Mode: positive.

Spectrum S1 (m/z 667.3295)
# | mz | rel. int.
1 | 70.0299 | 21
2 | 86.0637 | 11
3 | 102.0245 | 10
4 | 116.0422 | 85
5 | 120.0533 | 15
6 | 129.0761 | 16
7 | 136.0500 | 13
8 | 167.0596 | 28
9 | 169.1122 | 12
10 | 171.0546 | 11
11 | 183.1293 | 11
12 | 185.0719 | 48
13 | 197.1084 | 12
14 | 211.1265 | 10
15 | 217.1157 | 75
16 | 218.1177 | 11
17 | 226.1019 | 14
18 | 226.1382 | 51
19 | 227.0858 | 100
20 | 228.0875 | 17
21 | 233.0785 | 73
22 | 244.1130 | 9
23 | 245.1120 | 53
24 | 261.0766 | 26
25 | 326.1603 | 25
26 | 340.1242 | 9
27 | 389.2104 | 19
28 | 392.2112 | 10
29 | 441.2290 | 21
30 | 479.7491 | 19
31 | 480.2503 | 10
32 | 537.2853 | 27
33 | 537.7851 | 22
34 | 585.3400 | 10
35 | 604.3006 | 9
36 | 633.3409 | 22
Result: Precursor loses H2S to 633.3409. Low-mass fragments fit 136.0500 C6H6N3O+. No formula scored well. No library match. Retention 186 s.

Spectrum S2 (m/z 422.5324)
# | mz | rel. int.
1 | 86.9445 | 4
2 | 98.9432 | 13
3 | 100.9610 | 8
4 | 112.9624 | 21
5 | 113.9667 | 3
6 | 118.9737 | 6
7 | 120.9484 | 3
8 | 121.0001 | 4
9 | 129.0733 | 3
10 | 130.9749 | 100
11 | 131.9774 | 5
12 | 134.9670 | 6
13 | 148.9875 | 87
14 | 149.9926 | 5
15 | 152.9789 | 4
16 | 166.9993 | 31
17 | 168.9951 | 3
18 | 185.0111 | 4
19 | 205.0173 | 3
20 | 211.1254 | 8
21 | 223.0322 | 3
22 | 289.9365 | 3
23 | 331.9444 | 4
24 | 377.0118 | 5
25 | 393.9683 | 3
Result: Likely inorganic or metal-containing ion. (p = 0.80). Retention 277 s.

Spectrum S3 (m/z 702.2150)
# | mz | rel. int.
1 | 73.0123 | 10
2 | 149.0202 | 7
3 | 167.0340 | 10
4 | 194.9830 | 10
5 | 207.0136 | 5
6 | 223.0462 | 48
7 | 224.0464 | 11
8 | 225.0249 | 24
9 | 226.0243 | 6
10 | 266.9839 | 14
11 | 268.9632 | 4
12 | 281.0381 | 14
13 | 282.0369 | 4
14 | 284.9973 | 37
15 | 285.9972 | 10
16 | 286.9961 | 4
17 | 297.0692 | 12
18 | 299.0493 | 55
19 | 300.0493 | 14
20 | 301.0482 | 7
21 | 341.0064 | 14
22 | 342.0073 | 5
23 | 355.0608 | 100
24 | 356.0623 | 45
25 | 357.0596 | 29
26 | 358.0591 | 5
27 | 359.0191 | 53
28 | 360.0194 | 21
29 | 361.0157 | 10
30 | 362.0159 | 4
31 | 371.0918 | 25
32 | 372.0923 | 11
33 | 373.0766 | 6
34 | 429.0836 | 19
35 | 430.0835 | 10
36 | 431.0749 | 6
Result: Formula candidates: C32H36N3O15+ (score 0.16, explains 93%). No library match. Retention 414 s.

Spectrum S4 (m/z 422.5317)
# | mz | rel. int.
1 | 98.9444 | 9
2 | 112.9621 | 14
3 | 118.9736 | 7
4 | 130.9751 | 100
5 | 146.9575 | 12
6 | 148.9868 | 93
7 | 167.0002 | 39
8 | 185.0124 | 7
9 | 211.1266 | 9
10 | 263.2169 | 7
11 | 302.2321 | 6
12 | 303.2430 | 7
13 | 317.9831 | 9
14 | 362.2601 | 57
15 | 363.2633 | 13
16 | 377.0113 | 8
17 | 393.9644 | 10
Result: Likely inorganic or metal-containing ion. (p = 0.80). Retention 315 s.

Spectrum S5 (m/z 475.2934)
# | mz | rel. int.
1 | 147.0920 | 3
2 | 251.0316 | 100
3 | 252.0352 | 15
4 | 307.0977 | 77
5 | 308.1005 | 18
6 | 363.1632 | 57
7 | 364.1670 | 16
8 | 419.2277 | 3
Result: Best ion formula, uncertain: C26H35N8O+. This ion alone may not settle the call. Much of the strong signal is not assigned to this ion. Retention 340 s.

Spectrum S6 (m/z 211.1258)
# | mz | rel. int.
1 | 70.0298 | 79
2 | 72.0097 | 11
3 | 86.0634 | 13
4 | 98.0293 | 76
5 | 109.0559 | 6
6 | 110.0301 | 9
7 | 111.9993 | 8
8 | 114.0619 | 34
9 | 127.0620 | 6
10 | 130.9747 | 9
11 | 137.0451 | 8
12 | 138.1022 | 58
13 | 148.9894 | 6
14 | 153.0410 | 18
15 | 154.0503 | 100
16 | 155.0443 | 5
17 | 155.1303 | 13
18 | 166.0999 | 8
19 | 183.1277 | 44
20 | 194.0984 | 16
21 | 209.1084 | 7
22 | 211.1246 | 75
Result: Precursor loses NH3 to 194.0984. No formula scored well. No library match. Retention 303 s.

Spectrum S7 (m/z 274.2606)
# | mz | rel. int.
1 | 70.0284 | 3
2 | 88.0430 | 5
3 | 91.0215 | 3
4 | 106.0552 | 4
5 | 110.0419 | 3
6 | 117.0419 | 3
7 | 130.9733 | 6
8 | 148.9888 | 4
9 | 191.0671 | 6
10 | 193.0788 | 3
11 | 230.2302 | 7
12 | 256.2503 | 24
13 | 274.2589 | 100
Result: Precursor loses H2O to 256.2503. Low-mass fragments fit 70.0284 C3H4NO+. No formula scored well. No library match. Retention 254 s.

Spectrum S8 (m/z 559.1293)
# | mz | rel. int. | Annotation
1 | 197.0613 | 5 | 
2 | 207.0171 | 5 | 
3 | 208.0147 | 4 | 
4 | 223.0455 | 16 | 
5 | 224.0508 | 6 | 
6 | 225.0405 | 11 | 
7 | 226.0239 | 5 | 
8 | 227.0256 | 19 | 
9 | 286.9950 | 11 | 
10 | 299.0486 | 8 | 
11 | 300.0495 | 8 | 
12 | 301.0455 | 12 | 
13 | 355.0587 | 7 | 
14 | 356.0617 | 12 | C18H15ClN3OS+
15 | 357.0589 | 22 | C22H13O3S+
16 | 358.0498 | 6 | 
17 | 559.1273 | 100 | precursor
Result: Best ion formula, uncertain: C26H25ClN6NaO3S+. This scan alone may not settle the call. (p = 0.69). Retention 372 s.
Candidates for C26H25ClN6O3S [M+Na]+, with the chance of each: N#CCCN(C1CCCC1)S(=O)(=O)c1ccc(Nc2ncc3c(n2)-c2ccc(Cl)cc2NC(=O)C3)cc1: 0.08 | [C-]#[N+]CCN(C1CCCC1)S(=O)(=O)c1ccc(Nc2ncc3c(n2)-c2ccc(Cl)cc2NC(=O)C3)cc1: 0.03 | none of these: 0.89

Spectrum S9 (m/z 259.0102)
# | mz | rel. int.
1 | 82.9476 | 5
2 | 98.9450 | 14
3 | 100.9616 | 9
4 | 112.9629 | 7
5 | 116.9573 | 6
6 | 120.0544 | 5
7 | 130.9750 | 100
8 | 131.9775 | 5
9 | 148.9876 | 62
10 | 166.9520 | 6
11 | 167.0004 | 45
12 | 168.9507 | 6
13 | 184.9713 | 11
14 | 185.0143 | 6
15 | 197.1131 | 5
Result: Likely inorganic or metal-containing ion. This scan alone may not settle the call. (p = 0.72). Retention 264 s.

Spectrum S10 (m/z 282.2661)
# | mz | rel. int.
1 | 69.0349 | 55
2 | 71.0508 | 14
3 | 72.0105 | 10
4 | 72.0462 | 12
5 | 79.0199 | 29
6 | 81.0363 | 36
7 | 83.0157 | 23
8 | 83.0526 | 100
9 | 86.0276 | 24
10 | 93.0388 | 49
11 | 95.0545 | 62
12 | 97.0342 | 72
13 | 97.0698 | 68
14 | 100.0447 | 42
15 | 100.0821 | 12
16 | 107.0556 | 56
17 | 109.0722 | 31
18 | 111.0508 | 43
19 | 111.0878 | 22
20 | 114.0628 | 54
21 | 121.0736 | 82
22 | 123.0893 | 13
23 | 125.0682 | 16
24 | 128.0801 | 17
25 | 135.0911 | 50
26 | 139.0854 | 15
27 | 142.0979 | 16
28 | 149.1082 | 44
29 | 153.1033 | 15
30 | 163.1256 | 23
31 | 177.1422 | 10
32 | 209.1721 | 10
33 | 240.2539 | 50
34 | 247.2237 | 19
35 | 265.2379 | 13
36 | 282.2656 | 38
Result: Precursor loses NH3 to 265.2379, C2H2O to 240.2539. No formula scored well. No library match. Retention 361 s.

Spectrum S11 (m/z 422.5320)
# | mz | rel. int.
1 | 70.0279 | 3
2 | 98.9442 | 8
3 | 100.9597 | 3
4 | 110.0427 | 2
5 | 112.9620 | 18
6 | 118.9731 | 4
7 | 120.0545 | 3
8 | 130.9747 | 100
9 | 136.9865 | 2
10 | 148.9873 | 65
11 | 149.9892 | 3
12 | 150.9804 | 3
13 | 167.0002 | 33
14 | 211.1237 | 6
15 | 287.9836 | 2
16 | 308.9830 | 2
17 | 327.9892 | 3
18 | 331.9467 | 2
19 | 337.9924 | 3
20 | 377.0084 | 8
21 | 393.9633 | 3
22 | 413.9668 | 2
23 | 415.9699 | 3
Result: Likely inorganic or metal-containing ion. (p = 0.80). Retention 239 s.

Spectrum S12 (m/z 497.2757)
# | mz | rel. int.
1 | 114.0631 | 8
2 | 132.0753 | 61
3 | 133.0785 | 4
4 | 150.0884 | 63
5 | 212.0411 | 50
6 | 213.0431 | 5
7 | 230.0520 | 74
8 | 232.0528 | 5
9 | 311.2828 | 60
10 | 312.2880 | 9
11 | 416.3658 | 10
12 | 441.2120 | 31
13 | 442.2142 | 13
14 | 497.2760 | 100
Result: Best ion formula, uncertain: C27H37N4O5+. This scan alone may not settle the call. Retention 343 s.

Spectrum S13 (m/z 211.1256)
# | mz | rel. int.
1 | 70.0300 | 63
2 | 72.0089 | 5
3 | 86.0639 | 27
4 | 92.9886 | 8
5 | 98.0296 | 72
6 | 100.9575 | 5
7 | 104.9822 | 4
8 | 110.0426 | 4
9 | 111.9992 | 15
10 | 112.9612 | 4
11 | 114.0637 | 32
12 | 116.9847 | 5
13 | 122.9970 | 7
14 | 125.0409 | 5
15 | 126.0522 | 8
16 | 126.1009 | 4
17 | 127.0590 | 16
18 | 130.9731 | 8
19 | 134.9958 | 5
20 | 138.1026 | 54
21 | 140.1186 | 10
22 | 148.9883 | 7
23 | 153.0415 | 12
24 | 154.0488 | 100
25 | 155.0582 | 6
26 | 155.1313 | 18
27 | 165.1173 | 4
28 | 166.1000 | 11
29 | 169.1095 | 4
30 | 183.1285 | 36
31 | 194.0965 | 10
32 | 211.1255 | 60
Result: No formula scored well. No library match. Retention 236 s.

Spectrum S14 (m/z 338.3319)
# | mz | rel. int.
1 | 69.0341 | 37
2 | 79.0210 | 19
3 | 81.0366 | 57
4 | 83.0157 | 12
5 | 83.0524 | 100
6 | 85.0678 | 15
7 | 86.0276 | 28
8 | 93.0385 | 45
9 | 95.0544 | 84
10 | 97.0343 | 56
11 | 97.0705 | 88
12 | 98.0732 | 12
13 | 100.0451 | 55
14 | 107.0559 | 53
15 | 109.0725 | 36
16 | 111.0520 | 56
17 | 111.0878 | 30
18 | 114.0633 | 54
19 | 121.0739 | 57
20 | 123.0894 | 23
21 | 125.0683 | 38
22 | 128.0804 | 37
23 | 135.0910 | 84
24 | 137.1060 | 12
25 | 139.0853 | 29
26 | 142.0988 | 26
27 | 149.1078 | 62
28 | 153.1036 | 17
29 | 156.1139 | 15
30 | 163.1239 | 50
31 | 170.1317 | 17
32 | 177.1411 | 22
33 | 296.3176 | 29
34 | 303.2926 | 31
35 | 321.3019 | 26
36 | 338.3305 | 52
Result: No formula scored well. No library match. Retention 407 s.

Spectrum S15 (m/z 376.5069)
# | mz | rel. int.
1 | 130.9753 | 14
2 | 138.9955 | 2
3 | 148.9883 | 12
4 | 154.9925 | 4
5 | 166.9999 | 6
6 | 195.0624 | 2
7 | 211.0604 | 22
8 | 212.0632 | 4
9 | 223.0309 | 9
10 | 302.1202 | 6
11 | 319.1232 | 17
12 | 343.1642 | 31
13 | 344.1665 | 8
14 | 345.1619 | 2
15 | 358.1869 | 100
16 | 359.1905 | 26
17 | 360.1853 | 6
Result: Likely inorganic or metal-containing ion. This scan alone may not settle the call. (p = 0.75). Retention 274 s.

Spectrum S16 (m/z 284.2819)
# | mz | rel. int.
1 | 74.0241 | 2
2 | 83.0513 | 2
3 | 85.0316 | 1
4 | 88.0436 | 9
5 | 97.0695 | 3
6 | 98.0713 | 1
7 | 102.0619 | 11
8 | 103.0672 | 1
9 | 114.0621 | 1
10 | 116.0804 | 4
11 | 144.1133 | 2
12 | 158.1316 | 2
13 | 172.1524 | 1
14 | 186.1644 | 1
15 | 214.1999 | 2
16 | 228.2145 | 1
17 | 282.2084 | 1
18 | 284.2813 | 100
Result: Low-mass fragments fit 74.0241 C2H4NO2+. No formula scored well. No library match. Retention 379 s.

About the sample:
Organism listed for the study: Skin microbe isolates
Acquired on: impact HD
Setting: human skin isolate
Material: culture extract of skin isolate
Medium: TSB
Extract: SPE HLB, 100% MeOH elution
Project: Human Skin Microbiome Isolates
Accession: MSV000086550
